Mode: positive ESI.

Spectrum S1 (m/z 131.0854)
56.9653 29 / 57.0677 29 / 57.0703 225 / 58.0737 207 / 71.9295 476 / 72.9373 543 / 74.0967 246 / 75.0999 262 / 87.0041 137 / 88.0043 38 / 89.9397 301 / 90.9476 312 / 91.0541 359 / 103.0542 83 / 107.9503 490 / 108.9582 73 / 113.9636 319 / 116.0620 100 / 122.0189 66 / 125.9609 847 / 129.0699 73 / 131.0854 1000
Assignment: Ion formula probably C10H11+. The call may need more than this one scan. Some main peaks are unassigned, so the spectrum may be mixed. Eluted at 1.3 min.

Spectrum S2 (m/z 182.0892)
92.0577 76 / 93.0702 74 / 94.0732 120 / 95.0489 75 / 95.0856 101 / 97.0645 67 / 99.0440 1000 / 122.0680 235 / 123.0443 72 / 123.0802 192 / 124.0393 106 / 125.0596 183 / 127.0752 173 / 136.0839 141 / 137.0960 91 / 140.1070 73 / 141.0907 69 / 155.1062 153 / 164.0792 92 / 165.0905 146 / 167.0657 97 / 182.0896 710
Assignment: Ion formula probably C10H13O3+. What was isolated is the M+1 isotope of that ion. Estimated probability 0.87. Eluted at 1.3 min.

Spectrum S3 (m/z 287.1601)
172.1335 209 = C9H18NO2+ loss of C4H5NO3 / 180.1390 223 = C11H18NO+ loss of C2H5NO4 / 185.0486 192 / 206.1170 1000 = C12H16NO2+ loss of CH7NO3 / 224.1274 478 = C12H18NO3+ loss of CH5NO2 / 241.0725 245 / 241.1541 256 = C12H21N2O3+ loss of CH2O2 / 269.7572 180 / 274.2681 186 / 287.1598 718 = C13H23N2O5+ (precursor)
Assignment: Ion formula probably C13H23N2O5+. Estimated probability 0.70. Eluted at 1.5 min.

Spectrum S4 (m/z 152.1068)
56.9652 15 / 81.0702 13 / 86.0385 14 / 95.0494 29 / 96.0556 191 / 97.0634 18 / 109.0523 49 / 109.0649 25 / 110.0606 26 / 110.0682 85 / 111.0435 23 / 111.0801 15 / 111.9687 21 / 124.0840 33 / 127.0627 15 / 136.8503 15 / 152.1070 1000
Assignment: Ion formula probably C9H14NO+. Eluted at 1.5 min.

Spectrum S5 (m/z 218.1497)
67.0545 69 = C5H7+ loss of C4H13N3O3 / 69.0702 38 / 73.0108 70 / 81.0699 88 = C6H9+ loss of C3H11N3O3 / 84.0557 31 / 87.0263 320 / 95.0854 1000 = C7H11+ loss of C2H9N3O3 / 100.0504 117 = C3H6N3O+ loss of C6H14O2 / 113.0960 31 / 115.0574 94 / 123.0803 131 = C8H11O+ loss of CH9N3O2 / 129.0731 846 / 157.0680 52 / 172.0787 41 / 200.1391 53 = C9H18N3O2+ loss of H2O / 218.1507 51 = C9H20N3O3+ (precursor)
Assignment: Ion formula probably C9H20N3O3+. Estimated probability 0.51. Eluted at 1.5 min.

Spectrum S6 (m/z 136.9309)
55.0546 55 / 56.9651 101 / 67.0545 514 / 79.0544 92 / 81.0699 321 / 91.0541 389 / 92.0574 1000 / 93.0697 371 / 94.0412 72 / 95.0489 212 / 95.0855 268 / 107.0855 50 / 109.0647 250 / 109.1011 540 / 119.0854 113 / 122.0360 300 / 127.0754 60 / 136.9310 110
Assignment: Mass differences fit HPO3 to 56.9651. No confident formula. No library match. Eluted at 1.6 min.

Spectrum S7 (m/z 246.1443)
57.0703 30 / 60.0812 83 = C3H10N+ loss of C7H10N2O4 / 85.0284 1000 = C4H5O2+ loss of C6H15N3O2 / 187.0963 178 = C9H15O4+ loss of CH5N3
Assignment: Ion formula probably C10H20N3O4+. Estimated probability 0.52. Eluted at 1.6 min.

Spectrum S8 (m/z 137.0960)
55.0547 35 / 55.9348 67 / 56.9652 62 / 67.0545 298 = C5H7+ loss of C4H6O / 79.0544 92 = C6H7+ loss of C3H6O / 81.0699 228 = C6H9+ loss of C3H4O / 91.0542 277 = C7H7+ loss of C2H6O / 92.0575 1000 / 93.0698 191 = C7H9+ loss of C2H4O / 94.0411 103 = C6H6O+• / 95.0491 132 = C6H7O+ loss of C3H6 / 95.0854 228 = C7H11+ loss of C2H2O / 109.0645 163 = C7H9O+ loss of C2H4 / 109.1012 279 = C8H13+ loss of CO / 114.9707 48 / 119.0855 70 = C9H11+ loss of H2O / 122.0360 440 / 127.0750 31 / 128.9505 103 / 137.0958 823 = C9H13O+ (precursor)
Assignment: The ion is C9H13O+. Estimated probability 1.00. Eluted at 1.6 min.

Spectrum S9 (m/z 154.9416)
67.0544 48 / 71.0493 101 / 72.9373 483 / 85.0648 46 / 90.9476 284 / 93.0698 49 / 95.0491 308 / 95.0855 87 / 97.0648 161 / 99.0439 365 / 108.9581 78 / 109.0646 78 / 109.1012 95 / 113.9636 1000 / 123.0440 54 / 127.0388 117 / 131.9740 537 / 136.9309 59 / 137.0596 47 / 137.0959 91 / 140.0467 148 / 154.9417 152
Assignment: No confident formula. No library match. Eluted at 1.7 min.

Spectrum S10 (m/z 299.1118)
55.0183 531 = C3H3O+ / 57.0339 78 = C3H5O+ / 81.0335 400 = C5H5O+ / 97.0284 108 = C5H5O2+ / 98.0900 91 / 170.0566 228 = C8H10O4+• / 182.0572 291 = C9H10O4+• / 185.0801 168 = C9H13O4+ loss of C5H6O3 / 194.0565 171 = C10H10O4+• / 197.0804 984 = C10H13O4+ loss of C4H6O3 / 206.0576 144 = C11H10O4+• / 221.0807 182 = C12H13O4+ loss of C2H6O3 / 223.0961 154 = C12H15O4+ loss of C2H4O3 / 251.0909 324 = C13H15O5+ loss of CH4O2 / 251.1251 232 / 263.0910 924 = C14H15O5+ loss of 2 H2O / 274.8612 128 / 281.1042 146 / 281.1349 1000 / 299.1114 470 = C14H19O7+ (precursor)
Assignment: Ion formula probably C14H19O7+. A better scan would help confirm this. Estimated probability 0.84. Eluted at 1.9 min.

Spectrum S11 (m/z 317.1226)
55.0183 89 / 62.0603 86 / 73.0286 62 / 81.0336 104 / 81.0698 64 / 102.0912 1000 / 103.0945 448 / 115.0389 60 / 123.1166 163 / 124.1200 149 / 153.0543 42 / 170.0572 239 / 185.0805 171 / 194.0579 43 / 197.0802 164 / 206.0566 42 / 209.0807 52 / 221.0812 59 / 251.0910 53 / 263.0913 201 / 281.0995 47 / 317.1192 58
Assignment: Ion C14H21O8+, likely [M+H]+ of C14H20O8; structure open. Eluted at 2.0 min.

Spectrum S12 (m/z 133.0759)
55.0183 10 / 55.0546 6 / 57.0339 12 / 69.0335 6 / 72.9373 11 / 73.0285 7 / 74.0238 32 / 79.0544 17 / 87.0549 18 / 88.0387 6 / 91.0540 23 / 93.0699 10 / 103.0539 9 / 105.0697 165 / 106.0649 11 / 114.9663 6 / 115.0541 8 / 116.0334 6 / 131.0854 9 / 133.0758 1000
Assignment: The ion is C8H9N2+. Eluted at 2.0 min.

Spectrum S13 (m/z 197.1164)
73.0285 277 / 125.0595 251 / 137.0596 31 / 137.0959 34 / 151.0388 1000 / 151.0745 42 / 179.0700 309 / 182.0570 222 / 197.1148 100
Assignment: Ion formula probably C11H17O3+. A better scan would help confirm this. Some main peaks are unassigned, so the spectrum may be mixed. Eluted at 2.1 min.

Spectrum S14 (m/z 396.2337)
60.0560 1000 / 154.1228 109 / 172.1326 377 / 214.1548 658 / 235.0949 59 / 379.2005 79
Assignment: Low-mass fragments fit 172.1326 C9H18NO2+, 154.1228 C9H16NO+. Candidate ion formulas, none certain: C16H34N3O8+ (score 0.10, explains 84%). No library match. Eluted at 2.2 min.

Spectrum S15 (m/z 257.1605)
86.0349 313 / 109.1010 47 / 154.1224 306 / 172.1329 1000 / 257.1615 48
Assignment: Candidate ion formulas, none certain: C11H21N4O3+ (score 0.81, explains 90%). The first would be C11H20N4O3 as [M+H]+. Assuming C11H21N4O3+: peaks explained: 172.1329 C9H18NO2+, 154.1224 C9H16NO+, 109.1010 C8H13+. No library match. Eluted at 2.2 min.

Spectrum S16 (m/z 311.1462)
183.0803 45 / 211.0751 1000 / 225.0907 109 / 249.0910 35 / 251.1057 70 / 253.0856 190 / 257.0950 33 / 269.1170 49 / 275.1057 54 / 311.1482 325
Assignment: Ion formula probably C14H24NaO6+. A better scan would help confirm this. Eluted at 2.3 min.

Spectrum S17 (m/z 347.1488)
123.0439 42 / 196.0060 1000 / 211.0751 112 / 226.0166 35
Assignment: Ion formula probably C19H23O6+. A better scan would help confirm this. Some main peaks are unassigned, so the spectrum may be mixed. Eluted at 2.3 min.

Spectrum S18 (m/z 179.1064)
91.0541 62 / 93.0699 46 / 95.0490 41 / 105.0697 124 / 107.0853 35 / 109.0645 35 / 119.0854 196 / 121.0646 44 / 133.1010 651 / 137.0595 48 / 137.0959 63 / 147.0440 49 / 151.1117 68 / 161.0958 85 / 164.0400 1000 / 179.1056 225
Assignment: The ion is C11H15O2+. Eluted at 2.4 min.

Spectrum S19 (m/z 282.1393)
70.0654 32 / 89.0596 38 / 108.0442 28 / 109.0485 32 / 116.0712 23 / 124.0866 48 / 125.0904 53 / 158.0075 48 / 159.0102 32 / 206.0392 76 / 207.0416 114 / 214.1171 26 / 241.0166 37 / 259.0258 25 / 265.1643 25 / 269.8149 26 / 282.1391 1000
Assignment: Low-mass fragments fit 124.0866 C6H10N3+, 70.0654 C4H8N+. No confident formula. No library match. Eluted at 2.4 min.

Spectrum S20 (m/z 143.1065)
55.0547 178 = C4H7+ loss of C4H8O2 / 57.0703 125 = C4H9+ loss of C4H6O2 / 67.0545 94 = C5H7+ loss of C3H8O2 / 69.0701 80 = C5H9+ loss of C3H6O2 / 71.0494 1000 = C4H7O+ loss of C4H8O / 71.0857 374 = C5H11+ loss of C3H4O2 / 73.0650 118 = C4H9O+ loss of C4H6O / 81.0698 115 = C6H9+ loss of C2H6O2 / 83.0492 173 = C5H7O+ loss of C3H8O / 83.0855 83 = C6H11+ loss of C2H4O2 / 84.9596 121 / 85.0648 462 = C5H9O+ loss of C3H6O / 97.0075 129 / 97.0646 76 = C6H9O+ loss of C2H6O / 97.1010 268 = C7H13+ loss of CH2O2 / 99.0802 99 = C6H11O+ loss of C2H4O / 101.1154 84 / 107.0854 601 = C8H11+ loss of 2 H2O / 120.0234 566 / 125.0959 347 = C8H13O+ loss of H2O / 128.0616 123 / 143.1065 917 = C8H15O2+ (precursor)
Assignment: Ion C8H15O2+, likely [M+H]+ of C8H14O2; structure open. Estimated probability 0.85. Eluted at 2.4 min.

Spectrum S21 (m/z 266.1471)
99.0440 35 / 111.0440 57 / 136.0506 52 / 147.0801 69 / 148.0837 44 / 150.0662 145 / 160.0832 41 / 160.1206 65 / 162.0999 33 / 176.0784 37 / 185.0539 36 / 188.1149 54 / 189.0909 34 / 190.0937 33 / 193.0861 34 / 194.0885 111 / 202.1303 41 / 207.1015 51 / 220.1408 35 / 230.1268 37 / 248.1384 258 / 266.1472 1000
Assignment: Mass differences fit 2 H2O to 230.1268, CH2O2 to 220.1408, CH2O2 + H2O to 202.1303. Low-mass fragments fit 111.0440 C6H7O2+, 99.0440 C5H7O2+. No confident formula. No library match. Eluted at 2.6 min.

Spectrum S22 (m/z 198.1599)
60.0560 1000 / 83.0492 49 = C5H7O+ loss of C5H13N3 / 139.1115 594 = C9H15O+ loss of CH5N3 / 198.1598 843 = C10H20N3O+ (precursor)
Assignment: Ion C10H20N3O+, likely [M+H]+ of C10H19N3O; structure open. Estimated probability 0.75. Eluted at 2.7 min.

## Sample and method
Source given for the study: environmental samples
Acquired on: Q Exactive
Study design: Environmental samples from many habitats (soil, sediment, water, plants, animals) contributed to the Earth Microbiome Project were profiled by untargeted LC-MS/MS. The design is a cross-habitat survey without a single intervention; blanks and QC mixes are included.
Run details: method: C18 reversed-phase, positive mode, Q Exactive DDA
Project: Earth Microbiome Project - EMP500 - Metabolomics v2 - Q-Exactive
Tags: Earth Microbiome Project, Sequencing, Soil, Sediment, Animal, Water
